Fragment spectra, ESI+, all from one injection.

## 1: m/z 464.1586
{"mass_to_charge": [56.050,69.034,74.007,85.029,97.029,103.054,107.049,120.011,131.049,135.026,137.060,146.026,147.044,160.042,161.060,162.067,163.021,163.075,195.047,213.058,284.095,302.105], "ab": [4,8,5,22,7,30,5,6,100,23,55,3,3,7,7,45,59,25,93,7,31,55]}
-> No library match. Tentative formulas, best first: C19H30NO10S+ 0.89. Under C19H30NO10S+: peaks explained: 302.105 C13H20NO5S+, 284.095 C13H18NO4S+, 213.058 C10H13O3S+, 195.047 C10H11O2S+, 163.075 C10H11O2+, 163.021 C9H7OS+, 161.060 C10H9O2+, 160.042 C6H10NO2S+, 137.060 C8H9O2+, 135.026 C8H7S+, 131.049 C9H7O+, 107.049 C7H7O+, 103.054 C8H7+, 97.029 C5H5O2+, 85.029 C4H5O2+, 69.034 C4H5O+. Neutral losses: C6H10O5 to 302.105, C6H12O6 to 284.095. Collision energy 27.5.

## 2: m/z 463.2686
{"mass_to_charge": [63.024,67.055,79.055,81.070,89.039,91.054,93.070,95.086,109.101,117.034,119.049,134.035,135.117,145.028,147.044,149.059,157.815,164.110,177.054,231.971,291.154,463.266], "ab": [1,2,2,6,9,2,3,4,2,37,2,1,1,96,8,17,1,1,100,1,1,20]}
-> Best ion formula, uncertain: C26H39O7+. (p = 0.81). Collision energy 27.5.
Fragment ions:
81.070: C6H9+
89.039: C7H5+
95.086: C7H11+
117.034: C8H5O+
145.028: C9H5O2+
147.044: C9H7O2+
149.059: C9H9O2+
177.054: C10H9O3+
463.266: C26H39O7+ (precursor)

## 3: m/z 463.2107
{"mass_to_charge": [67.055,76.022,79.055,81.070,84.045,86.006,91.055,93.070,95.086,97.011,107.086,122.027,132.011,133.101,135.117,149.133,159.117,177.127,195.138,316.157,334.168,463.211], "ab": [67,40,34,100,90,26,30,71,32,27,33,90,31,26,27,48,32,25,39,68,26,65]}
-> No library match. Tentative formulas, best first: C20H35N2O8S+ 0.32. Neutral losses: C5H7NO3 to 334.168. By mass alone: 159.117 C12H15+, 149.133 C11H17+, 135.117 C10H15+, 133.101 C10H13+, 107.086 C8H11+, 95.086 C7H11+, 93.070 C7H9+, 91.055 C7H7+, 84.045 C4H6NO+, 81.070 C6H9+, 79.055 C6H7+, 67.055 C5H7+. Collision energy 27.5.

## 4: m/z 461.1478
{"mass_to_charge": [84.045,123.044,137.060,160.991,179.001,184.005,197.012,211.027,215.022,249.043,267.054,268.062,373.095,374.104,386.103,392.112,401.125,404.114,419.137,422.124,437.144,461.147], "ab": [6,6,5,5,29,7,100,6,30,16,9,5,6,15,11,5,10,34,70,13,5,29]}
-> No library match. Tentative formulas, best first: C22H26N2O7P+ 0.19. Neutral losses: C2H2O to 419.137. By mass alone: 123.044 C7H7O2+, 84.045 C4H6NO+. Collision energy 27.5.

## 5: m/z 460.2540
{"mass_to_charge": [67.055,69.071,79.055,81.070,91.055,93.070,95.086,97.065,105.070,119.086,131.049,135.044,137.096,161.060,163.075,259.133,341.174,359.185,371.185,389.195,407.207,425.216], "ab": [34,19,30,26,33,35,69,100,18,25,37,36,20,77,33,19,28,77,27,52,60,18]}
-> Best ion formula, uncertain: C22H38NO9+. (p = 0.60). Collision energy 27.5.
Fragment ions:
67.055: C5H7+
69.071: C5H9+
79.055: C6H7+
81.070: C6H9+
91.055: C7H7+
93.070: C7H9+
95.086: C7H11+
97.065: C6H9O+
105.070: C8H9+
119.086: C9H11+
131.049: C9H7O+
135.044: C8H7O2+
137.096: C9H13O+
161.060: C10H9O2+
163.075: C10H11O2+
341.174: C21H25O4+ (loss of CH13NO5)
359.185: C21H27O5+ (loss of CH11NO4)
371.185: C22H27O5+ (loss of H11NO4)
389.195: C22H29O6+ (loss of H9NO3)
407.207: C22H31O7+ (loss of 2 H2O + NH3)
425.216: C22H33O8+ (loss of H2O + NH3)

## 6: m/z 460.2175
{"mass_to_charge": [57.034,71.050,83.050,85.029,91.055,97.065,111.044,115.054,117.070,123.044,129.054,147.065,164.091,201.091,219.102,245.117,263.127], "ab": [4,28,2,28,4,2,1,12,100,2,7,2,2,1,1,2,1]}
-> [M+NH4]+ of C21H30O10; a weak lead is CC1OC(OCC2OC(OCC=Cc3ccccc3)C(O)C(O)C2O)C(O)C(O)C1O or something close to it. Class: Fatty Acyls. (p = 0.51). Collision energy 27.5.
Fragment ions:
57.034: C3H5O+
71.050: C4H7O+
85.029: C4H5O2+
91.055: C7H7+
115.054: C9H7+
117.070: C9H9+
129.054: C6H9O3+
Chance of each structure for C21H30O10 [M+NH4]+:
33% CC1OC(OCC2OC(OCC=Cc3ccccc3)C(O)C(O)C2O)C(O)C(O)C1O
67% other

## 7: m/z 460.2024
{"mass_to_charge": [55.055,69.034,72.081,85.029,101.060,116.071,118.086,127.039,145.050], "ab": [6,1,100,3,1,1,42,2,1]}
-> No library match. Tentative formulas, best first: C17H34NO13+ 0.85. By mass alone: 118.086 C5H12NO2+, 72.081 C4H10N+. Collision energy 27.5.

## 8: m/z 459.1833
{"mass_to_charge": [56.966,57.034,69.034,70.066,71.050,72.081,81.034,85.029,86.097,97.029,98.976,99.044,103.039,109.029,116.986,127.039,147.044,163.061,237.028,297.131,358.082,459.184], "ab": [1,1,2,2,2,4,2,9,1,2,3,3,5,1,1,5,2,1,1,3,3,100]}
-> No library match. No confident formula. Neutral losses: C6H10O5 to 297.131. By mass alone: 163.061 C6H11O5+, 127.039 C6H7O3+, 109.029 C6H5O2+, 103.039 C4H7O3+, 99.044 C5H7O2+, 97.029 C5H5O2+, 86.097 C5H12N+, 85.029 C4H5O2+, 72.081 C4H10N+, 71.050 C4H7O+, 69.034 C4H5O+. Collision energy 27.5.

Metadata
Study organism: Cycas revoluta
Mass spectrometer: Q Exactive
Study: Reference metabolome of Cycas revoluta, several tissues, redundant spectra removed
